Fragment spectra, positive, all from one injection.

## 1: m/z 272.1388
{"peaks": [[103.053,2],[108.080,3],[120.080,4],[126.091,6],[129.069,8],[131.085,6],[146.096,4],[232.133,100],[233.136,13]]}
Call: Ranked ion formulas (unconfirmed): C15H18N3O2+ (84% of fragment height). tR 381 s.

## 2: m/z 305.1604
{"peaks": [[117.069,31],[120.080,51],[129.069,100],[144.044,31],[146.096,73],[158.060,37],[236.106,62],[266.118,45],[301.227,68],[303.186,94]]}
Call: No annotation. tR 382 s.

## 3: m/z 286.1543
{"peaks": [[166.065,6,"C12H8N+"],[167.072,4],[243.104,30],[244.112,100,"C18H14N+ (loss of C3H6)"],[245.116,19],[256.112,10,"C19H14N+ (loss of C2H6)"],[257.117,2],[258.128,4,"C19H16N+ (loss of C2H4)"],[270.128,8,"C20H16N+ (loss of CH4)"],[271.133,2]]}
Call: Ion C21H20N+, likely [M+H]+ of C21H19N; structure open. Likely class: Indoles and derivatives. tR 401 s.

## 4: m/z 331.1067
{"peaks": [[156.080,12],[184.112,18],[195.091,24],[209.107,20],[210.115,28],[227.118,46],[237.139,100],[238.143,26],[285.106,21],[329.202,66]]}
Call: Likely calcium adduct ion: CaC14H22NO4Na+. tR 423 s.

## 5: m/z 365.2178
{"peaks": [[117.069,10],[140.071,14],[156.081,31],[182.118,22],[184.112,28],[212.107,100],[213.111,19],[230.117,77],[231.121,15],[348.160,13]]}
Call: Ranked ion formulas (unconfirmed): C23H29N2O2+ (93% of fragment height). tR 394 s.

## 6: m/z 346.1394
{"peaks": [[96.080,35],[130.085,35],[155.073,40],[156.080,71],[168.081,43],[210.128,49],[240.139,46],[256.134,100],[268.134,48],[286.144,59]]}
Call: Ranked ion formulas (unconfirmed): C22H20NO3+ (96% of fragment height). tR 357 s.

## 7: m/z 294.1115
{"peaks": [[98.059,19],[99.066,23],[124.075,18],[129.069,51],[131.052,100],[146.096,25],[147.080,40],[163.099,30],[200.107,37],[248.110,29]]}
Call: Ranked ion formulas (unconfirmed): C15H20NO3S+ (96% of fragment height). tR 430 s.

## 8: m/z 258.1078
{"peaks": [[129.069,28],[140.070,20,"C7H10NO2+"],[156.081,37,"C11H10N+"],[184.077,26,"C12H10NO+ (loss of C3H6O2)"],[184.111,18,"C13H14N+ (loss of C2H2O3)"],[194.097,20,"C14H12N+ (loss of CH2O2 + H2O)"],[196.112,17,"C14H14N+ (loss of CH2O3)"],[212.107,100,"C14H14NO+ (loss of CH2O2)"],[213.113,29],[255.149,18]]}
Call: Ion C15H16NO3+, likely [M+H]+ of C15H15NO3; structure open. tR 359 s.

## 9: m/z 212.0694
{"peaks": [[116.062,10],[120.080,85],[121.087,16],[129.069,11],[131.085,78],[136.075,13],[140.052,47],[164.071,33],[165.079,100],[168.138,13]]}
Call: Ranked ion formulas (unconfirmed): C10H11FNO3+ (74% of fragment height). tR 377 s.

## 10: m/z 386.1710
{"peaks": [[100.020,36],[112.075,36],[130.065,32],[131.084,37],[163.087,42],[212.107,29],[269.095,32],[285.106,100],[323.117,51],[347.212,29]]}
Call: Ranked ion formulas (unconfirmed): C17H28N3O5S+ (95% of fragment height). Low-mass fragments fit 130.065 C9H8N+. tR 395 s.

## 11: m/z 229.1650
{"peaks": [[95.059,22,"C5H7N2+"],[121.076,25,"C7H9N2+"],[129.069,15],[136.099,18],[151.122,32,"C9H15N2+ (loss of C6H6)"],[156.081,45,"C11H10N+ (loss of C4H11N)"],[198.128,16,"C14H16N+ (loss of CH5N)"],[199.123,100,"C13H15N2+ (loss of C2H6)"],[200.130,51],[226.123,22]]}
Call: Best ion formula, uncertain: C15H21N2+. tR 337 s.

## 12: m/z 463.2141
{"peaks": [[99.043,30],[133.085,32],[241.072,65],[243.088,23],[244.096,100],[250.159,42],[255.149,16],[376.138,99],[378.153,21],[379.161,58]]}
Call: No confident match or formula. tR 335 s.

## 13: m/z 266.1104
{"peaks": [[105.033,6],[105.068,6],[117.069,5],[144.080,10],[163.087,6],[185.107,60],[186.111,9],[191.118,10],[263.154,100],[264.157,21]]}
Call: Best ion formula, uncertain: C15H17NNaO2+. Another ion of the same compound would help confirm this. Much of the strong signal is not assigned to this ion. tR 364 s.

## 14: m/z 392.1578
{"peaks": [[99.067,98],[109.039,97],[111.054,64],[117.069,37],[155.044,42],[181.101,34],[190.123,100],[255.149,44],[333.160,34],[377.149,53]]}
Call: Ranked ion formulas (unconfirmed): C22H22N3O4+ (100% of fragment height); C20H27NO5P+ (100% of fragment height). tR 371 s.

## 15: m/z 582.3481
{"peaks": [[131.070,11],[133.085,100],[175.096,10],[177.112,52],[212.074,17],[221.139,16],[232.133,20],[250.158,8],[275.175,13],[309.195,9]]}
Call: Ranked ion formulas (unconfirmed): C27H52NO12+ (89% of fragment height); C31H53NO7P+ (93% of fragment height). tR 373 s.

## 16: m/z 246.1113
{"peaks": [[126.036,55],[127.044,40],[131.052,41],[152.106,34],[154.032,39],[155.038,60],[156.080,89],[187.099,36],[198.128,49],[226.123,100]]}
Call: Best ion formula, uncertain: C14H16NO3+. tR 349 s.

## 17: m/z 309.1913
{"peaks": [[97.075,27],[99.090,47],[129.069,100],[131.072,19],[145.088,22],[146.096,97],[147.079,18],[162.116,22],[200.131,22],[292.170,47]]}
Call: Ranked ion formulas (unconfirmed): C20H25N2O+ (96% of fragment height). Low-mass fragments fit 99.090 C5H11N2+. tR 398 s.

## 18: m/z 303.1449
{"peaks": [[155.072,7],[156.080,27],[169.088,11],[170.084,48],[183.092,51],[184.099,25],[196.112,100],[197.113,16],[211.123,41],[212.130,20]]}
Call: Ranked ion formulas (unconfirmed): C15H19N4O3+ (98% of fragment height). tR 425 s.

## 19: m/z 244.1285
{"peaks": [[115.053,4,"C9H7+"],[128.061,5],[129.069,7],[156.080,6,"C11H10N+ (loss of C4H8O2)"],[170.096,8,"C12H12N+ (loss of C3H6O2)"],[173.120,4],[198.091,17,"C13H12NO+ (loss of C2H6O)"],[198.128,11,"C14H16N+ (loss of CH2O2)"],[226.123,100,"C15H16NO+ (loss of H2O)"],[227.126,17]]}
Call: Ion C15H18NO2+, likely [M+H]+ of C15H17NO2; structure open. tR 363 s.

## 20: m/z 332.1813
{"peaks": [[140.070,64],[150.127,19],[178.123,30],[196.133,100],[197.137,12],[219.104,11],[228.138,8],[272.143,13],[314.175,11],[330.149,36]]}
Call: Low-mass fragments fit 150.127 C10H16N+. tR 385 s.

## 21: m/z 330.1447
{"peaks": [[115.054,4,"C9H7+"],[129.069,3],[167.085,4,"C13H11+"],[206.096,4,"C15H12N+"],[244.112,4,"C18H14N+ (loss of C4H6O2)"],[256.112,3,"C19H14N+ (loss of C3H6O2)"],[269.120,11],[284.144,16,"C21H18N+ (loss of CH2O2)"],[285.146,3],[330.149,100,"C22H20NO2+ (precursor)"]]}
Call: Best ion formula, uncertain: C22H20NO2+. tR 382 s.

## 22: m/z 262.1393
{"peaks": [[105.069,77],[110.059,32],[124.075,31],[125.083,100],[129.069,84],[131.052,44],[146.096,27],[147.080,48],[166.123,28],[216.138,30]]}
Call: Ranked ion formulas (unconfirmed): C15H20NO3+ (86% of fragment height). tR 417 s.

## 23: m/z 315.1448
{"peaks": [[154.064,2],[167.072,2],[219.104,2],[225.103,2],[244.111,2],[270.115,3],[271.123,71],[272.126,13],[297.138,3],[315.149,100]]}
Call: Ranked ion formulas (unconfirmed): C18H20FN2O2+ (90% of fragment height); C21H19N2O+ (93% of fragment height); C13H23N4O3S+ (96% of fragment height). If right, neutral C18H19FN2O2, [M+H]+. tR 381 s.

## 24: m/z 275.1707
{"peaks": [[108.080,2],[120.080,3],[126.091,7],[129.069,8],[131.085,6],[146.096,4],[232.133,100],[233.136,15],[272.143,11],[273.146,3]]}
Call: Ranked ion formulas (unconfirmed): C16H23N2O2+ (69% of fragment height). tR 380 s.

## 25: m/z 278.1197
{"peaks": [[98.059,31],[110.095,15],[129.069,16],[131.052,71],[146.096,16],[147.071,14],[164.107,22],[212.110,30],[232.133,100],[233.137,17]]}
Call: Ranked ion formulas (unconfirmed): C15H20NO2S+ (95% of fragment height). If right, neutral C15H19NO2S, [M+H]+. If C15H20NO2S+: main product ions: 232.133 C14H18NO2+, 212.110 C11H18NOS+, 164.107 C10H14NO+, 146.096 C10H12N+, 131.052 C6H11OS+, 110.095 C7H12N+, 98.059 C5H8NO+. tR 369 s.

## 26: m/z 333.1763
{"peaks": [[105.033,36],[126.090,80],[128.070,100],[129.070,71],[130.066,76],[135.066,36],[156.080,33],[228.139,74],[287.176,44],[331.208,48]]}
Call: No annotation. tR 347 s.

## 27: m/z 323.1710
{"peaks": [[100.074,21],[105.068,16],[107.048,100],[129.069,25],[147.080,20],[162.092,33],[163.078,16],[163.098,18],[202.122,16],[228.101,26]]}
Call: Ranked ion formulas (unconfirmed): C20H23N2O2+ (92% of fragment height). tR 406 s.

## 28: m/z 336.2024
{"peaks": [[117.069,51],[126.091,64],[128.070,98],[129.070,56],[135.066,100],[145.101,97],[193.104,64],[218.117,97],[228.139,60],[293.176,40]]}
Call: Ranked ion formulas (unconfirmed): C15H30NO7+ (79% of fragment height). tR 345 s.

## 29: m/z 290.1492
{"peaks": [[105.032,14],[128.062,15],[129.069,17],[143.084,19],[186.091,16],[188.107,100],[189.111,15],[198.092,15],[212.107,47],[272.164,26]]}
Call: Ranked ion formulas (unconfirmed): C15H20N3O3+ (86% of fragment height). tR 393 s.

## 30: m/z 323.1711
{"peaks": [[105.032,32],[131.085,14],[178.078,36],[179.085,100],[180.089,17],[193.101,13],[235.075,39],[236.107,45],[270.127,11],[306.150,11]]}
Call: Ranked ion formulas (unconfirmed): C20H23N2O2+ (97% of fragment height). tR 383 s.

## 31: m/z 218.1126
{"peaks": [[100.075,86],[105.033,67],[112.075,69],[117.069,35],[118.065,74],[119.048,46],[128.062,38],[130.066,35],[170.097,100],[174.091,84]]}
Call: No confident match or formula. tR 345 s.

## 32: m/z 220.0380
{"peaks": [[115.054,15,"C9H7+"],[128.061,13],[130.066,12,"C9H8N+ (loss of C2H2O2S)"],[132.079,16,"C9H10N+ (loss of C2O2S)"],[134.018,100],[135.025,35,"C8H7S+ (loss of C3H3NO2)"],[147.025,10,"C9H7S+ (loss of C2H3NO2)"],[202.033,91,"C11H8NOS+ (loss of H2O)"],[203.035,21],[218.191,14]]}
Call: Ion C11H10NO2S+, likely [M+H]+ of C11H9NO2S; structure open. tR 387 s.

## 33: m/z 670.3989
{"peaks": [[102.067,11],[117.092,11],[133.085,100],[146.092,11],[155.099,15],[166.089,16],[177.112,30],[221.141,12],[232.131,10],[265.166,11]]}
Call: Ranked ion formulas (unconfirmed): C35H61NO9P+ (88% of fragment height). Low-mass fragments fit 117.092 C6H13O2+. tR 384 s.

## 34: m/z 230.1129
{"peaks": [[115.053,14,"C9H7+"],[128.061,14],[129.069,10],[156.080,35,"C11H10N+ (loss of C3H6O2)"],[158.097,5,"C11H12N+ (loss of C3H4O2)"],[159.104,15],[160.112,14,"C11H14N+ (loss of C3H2O2)"],[184.112,23,"C13H14N+ (loss of CH2O2)"],[212.107,100,"C14H14NO+ (loss of H2O)"],[213.110,16]]}
Call: Ion C14H16NO2+, likely [M+H]+ of C14H15NO2; structure open. tR 348 s.

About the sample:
Organism or sample type: Photorhabdus or Xenorhabdus
MS platform: impact
Preparation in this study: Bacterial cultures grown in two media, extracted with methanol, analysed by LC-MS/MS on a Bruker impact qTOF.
Run details: extract: methanol; method: Bruker impact qTOF LC-MS/MS; material: bacterial culture extract
Project: PhotoXeno Thai screen
